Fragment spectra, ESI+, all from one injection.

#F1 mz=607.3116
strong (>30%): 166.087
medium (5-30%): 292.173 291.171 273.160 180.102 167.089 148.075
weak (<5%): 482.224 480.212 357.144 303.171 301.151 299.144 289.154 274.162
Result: Likely formula C33H42N4O7 ([M+H]+, ion C33H43N4O7+). (p = 0.71). Eluted at 4.7 min.
Fragment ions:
- 480.212 C26H30N3O6+
- 299.144 C22H19O+
- 291.171 C16H23N2O3+
- 273.160 C16H21N2O2+
- 180.102 C10H14NO2+
- 166.087 C9H12NO2+
- 148.075 C9H10NO+

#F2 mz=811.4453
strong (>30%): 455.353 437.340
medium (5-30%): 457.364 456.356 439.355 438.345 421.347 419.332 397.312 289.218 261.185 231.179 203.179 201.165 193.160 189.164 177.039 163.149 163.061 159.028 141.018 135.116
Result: [M+H]+ of C42H66O15; a weak lead is CC1(C)CCC2(C(=O)O)CCC3(C)C(=CCC4C5(C)CCC(OC6OC(C(=O)O)C(O)C(O)C6OC6OC(CO)C(O)C(O)C6O)C(C)(CO)C5CCC43C)C2C1 or something close to it. (p = 0.52). Eluted at 4.8 min.
Fragment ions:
- 455.353 C30H47O3+
- 437.340 C30H45O2+
- 421.347 C30H45O+
- 419.332 C30H43O+
- 397.312 C27H41O2+
- 261.185 C17H25O2+
- 203.179 C15H23+
- 189.164 C14H21+
- 177.039 C6H9O6+
- 163.149 C12H19+
- 159.028 C6H7O5+
- 141.018 C6H5O4+
- 135.116 C10H15+
Possible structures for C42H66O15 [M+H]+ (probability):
- Azukisaponin III, CC1(C(=O)O)CCC2(C)CCC3(C)C(=CCC4C5(C)CCC(OC6OC(C(=O)O)C(O)C(O)C6OC6OC(CO)C(O)C(O)C6O)C(C)(CO)C5CCC43C)C2C1: 0.08
- Spinasaponin B, CC1(C)CCC2(C(=O)O)CCC3(C)C(=CCC4C5(C)CCC(OC6OC(C(=O)O)C(O)C(OC7OC(CO)C(O)C(O)C7O)C6O)C(C)(CO)C5CCC43C)C2C1: 0.05
- CC1(C)CCC2(C(=O)O)CCC3(C)C(=CCC4C5(C)CCC(OC6OC(C(=O)O)C(O)C(O)C6OC6OC(CO)C(O)C(O)C6O)C(C)(CO)C5CCC43C)C2C1: 0.03
- other: 0.84

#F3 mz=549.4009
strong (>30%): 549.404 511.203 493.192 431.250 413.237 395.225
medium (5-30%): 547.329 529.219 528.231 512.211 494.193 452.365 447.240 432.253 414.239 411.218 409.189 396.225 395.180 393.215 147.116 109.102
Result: Ion formula C30H53N4O5+; adduct and structure open. A better scan would help confirm this. Much of the strong signal is not assigned to this ion. Eluted at 4.8 min.

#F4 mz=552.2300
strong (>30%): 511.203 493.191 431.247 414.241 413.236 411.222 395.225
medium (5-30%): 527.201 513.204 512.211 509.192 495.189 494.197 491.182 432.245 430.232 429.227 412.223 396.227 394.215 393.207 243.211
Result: Unassigned. Eluted at 4.8 min.

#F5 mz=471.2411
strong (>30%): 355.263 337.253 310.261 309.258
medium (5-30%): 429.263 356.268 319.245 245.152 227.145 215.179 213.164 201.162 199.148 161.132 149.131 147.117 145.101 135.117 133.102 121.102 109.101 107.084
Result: Likely formula C24H38O7S ([M+H]+, ion C24H39O7S+). Eluted at 4.9 min.

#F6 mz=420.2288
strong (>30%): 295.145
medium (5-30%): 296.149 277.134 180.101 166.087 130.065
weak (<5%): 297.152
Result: Tentative composition C25H30N3O3+. (p = 0.61). Eluted at 5.0 min.
Fragment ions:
- 295.145 C18H19N2O2+
- 277.134 C18H17N2O+
- 180.101 C10H14NO2+
- 166.087 C9H12NO2+
- 130.065 C9H8N+

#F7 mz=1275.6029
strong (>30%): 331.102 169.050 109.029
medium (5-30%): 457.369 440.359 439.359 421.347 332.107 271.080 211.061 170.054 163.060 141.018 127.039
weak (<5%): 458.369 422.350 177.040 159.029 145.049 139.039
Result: Likely Soyasaponin Af, CC(=O)OCC1OC(OC2C(O)COC(OC3C(O)C(C)(C)CC4C5=CCC6C7(C)CCC(OC8OC(C(=O)O)C(O)C(O)C8OC8OC(CO)C(O)C(O)C8O)C(C)(CO)C7CCC6(C)C5(C)CCC43C)C2O)C(OC(C)=O)C(OC(C)=O)C1OC(C)=O or a close isomer (C61H94O28, [M+H]+). (p = 0.78). Eluted at 5.0 min.
Fragment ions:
- 421.347 C30H45O+
- 331.102 C14H19O9+
- 271.080 C12H15O7+
- 169.050 C8H9O4+
- 163.060 C6H11O5+
- 159.029 C6H7O5+
- 141.018 C6H5O4+
- 127.039 C6H7O3+
- 109.029 C6H5O2+
Possible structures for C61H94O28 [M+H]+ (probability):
- Soyasaponin Af, CC(=O)OCC1OC(OC2C(O)COC(OC3C(O)C(C)(C)CC4C5=CCC6C7(C)CCC(OC8OC(C(=O)O)C(O)C(O)C8OC8OC(CO)C(O)C(O)C8O)C(C)(CO)C7CCC6(C)C5(C)CCC43C)C2O)C(OC(C)=O)C(OC(C)=O)C1OC(C)=O: 0.78
- other: 0.22

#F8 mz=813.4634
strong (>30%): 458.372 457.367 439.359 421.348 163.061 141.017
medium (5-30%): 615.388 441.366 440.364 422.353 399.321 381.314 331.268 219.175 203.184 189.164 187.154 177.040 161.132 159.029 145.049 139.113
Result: Ion formula C42H69O15+; adduct and structure open. Eluted at 5.0 min.

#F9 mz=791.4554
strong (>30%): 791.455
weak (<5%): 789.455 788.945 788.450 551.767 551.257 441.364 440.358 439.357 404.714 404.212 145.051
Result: Ion formula C41H68NaO13+; adduct and structure open. Another ion of the same compound would help confirm this. Eluted at 5.1 min.

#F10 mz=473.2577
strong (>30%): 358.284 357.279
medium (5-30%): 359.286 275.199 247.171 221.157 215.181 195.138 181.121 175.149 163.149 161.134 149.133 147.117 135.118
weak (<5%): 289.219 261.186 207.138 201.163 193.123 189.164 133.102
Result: Tentative composition C24H41O7S+. Another ion of the same compound would help confirm this. Eluted at 5.2 min.

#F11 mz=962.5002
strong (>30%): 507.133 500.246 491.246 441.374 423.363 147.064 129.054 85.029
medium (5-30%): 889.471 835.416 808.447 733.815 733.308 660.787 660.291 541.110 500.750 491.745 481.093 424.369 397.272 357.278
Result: Low-mass fragments fit 129.054 C6H9O3+, 85.029 C4H5O2+. Eluted at 5.3 min.

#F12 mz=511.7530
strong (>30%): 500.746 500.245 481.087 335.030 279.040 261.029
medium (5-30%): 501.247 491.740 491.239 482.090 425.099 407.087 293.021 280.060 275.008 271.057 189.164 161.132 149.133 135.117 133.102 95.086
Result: Low-mass fragments fit 161.132 C12H17+, 149.133 C11H17+, 135.117 C10H15+, 133.102 C10H13+. Eluted at 5.3 min.

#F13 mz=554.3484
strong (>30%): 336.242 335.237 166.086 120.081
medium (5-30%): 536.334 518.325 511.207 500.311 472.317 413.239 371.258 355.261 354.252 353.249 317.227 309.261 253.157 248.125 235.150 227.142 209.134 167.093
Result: Likely formula C33H47NO6 ([M+H]+, ion C33H48NO6+). (p = 0.86). Eluted at 5.3 min.
Fragment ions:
- 518.325 C33H44NO4+
- 472.317 C29H44O5+•
- 371.258 C24H35O3+
- 335.237 C24H31O+
- 317.227 C24H29+
- 227.142 C16H19O+
- 166.086 C9H12NO2+
- 120.081 C8H10N+
Possible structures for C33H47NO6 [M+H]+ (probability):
- CC(CCC(=O)NC(Cc1ccccc1)C(=O)O)C1CCC2C3C(=O)CC4CC(O)CCC4(C)C3CC(O)C12C (in silico): 0.20
- other: 0.80

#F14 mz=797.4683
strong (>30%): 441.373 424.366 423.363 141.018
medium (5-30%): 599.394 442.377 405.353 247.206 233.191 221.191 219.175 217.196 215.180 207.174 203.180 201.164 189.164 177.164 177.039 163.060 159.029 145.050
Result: [M+H]+ of C42H68O14; a weak lead is Soyasaponin III, CC1(C)CC(O)C2(C)CCC3(C)C(=CCC4C5(C)CCC(OC6OC(C(=O)O)C(O)C(O)C6OC6OC(CO)C(O)C(O)C6O)C(C)(CO)C5CCC43C)C2C1 or something close to it. Class: Prenol lipids. (p = 0.69). Eluted at 5.4 min.
Fragment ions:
- 599.394 C36H55O7+
- 441.373 C30H49O2+
- 423.363 C30H47O+
- 405.353 C30H45+
- 247.206 C17H27O+
- 221.191 C15H25O+
- 217.196 C16H25+
- 215.180 C16H23+
- 207.174 C14H23O+
- 203.180 C15H23+
- 201.164 C15H21+
- 189.164 C14H21+
- 177.164 C13H21+
- 177.039 C6H9O6+
- 163.060 C6H11O5+
- 159.029 C6H7O5+
- 145.050 C6H9O4+
- 141.018 C6H5O4+
Possible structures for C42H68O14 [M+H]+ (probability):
- Soyasaponin III, CC1(C)CC(O)C2(C)CCC3(C)C(=CCC4C5(C)CCC(OC6OC(C(=O)O)C(O)C(O)C6OC6OC(CO)C(O)C(O)C6O)C(C)(CO)C5CCC43C)C2C1: 0.69
- CC1(C)CC2C3=CCC4C5(C)CCC(OC6OC(C(=O)O)C(O)C(O)C6OC6OC(CO)C(O)C(O)C6O)C(C)(CO)C5CCC4(C)C3(C)CCC2(C)CC1O: 0.07
- other: 0.24

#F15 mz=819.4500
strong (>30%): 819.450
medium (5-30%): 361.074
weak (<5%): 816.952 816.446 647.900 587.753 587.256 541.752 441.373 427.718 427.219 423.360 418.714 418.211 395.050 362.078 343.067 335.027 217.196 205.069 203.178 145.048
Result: [M+Na]+ of C42H68O14; a weak lead is Soyasaponin III, CC1(C)CC(O)C2(C)CCC3(C)C(=CCC4C5(C)CCC(OC6OC(C(=O)O)C(O)C(O)C6OC6OC(CO)C(O)C(O)C6O)C(C)(CO)C5CCC43C)C2C1 or something close to it. (p = 0.51). Eluted at 5.4 min.
Fragment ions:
- 819.450 precursor
- 441.373 C30H49O2+
- 427.219 C18H35O11+
- 423.360 C28H48NaO+
- 361.074 C12H18NaO11+
- 343.067 C14H15O10+
- 217.196 C16H25+
- 205.069 C6H14NaO6+
Possible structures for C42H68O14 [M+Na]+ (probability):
- Soyasaponin III, CC1(C)CC(O)C2(C)CCC3(C)C(=CCC4C5(C)CCC(OC6OC(C(=O)O)C(O)C(O)C6OC6OC(CO)C(O)C(O)C6O)C(C)(CO)C5CCC43C)C2C1: 0.36
- CC1(C)CCC2(CO)C(O)CC3(C)C(=CCC4C5(C)CCC(OC6OC(C(=O)O)C(O)C(OC7OC(CO)C(O)C(O)C7O)C6O)C(C)(C)C5CCC43C)C2C1: 0.07
- CC1(C)CCC2(CO)C(O)CC3(C)C(=CCC4C5(C)CCC(OC6OC(C(=O)O)C(O)C(O)C6OC6OC(CO)C(O)C(O)C6O)C(C)(C)C5CCC43C)C2C1: 0.07
- CC1(C)CCC2(C(=O)O)CCC3(C)C(CCC4C5(C)CCCC(C)(OC6OC(C(=O)O)C(O)C(O)C6OC6OC(CO)C(O)C(O)C6O)C5CCC43C)C2(C)C1: 0.04
- other: 0.46

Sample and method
Organism or sample type: Acinonyx jubatus
Mass spectrometer: maXis
This injection: extract: 50% methanol; method: C18 UHPLC, maXis Q-TOF, positive mode; treatment: diet transition phase 3; material: feces
Title: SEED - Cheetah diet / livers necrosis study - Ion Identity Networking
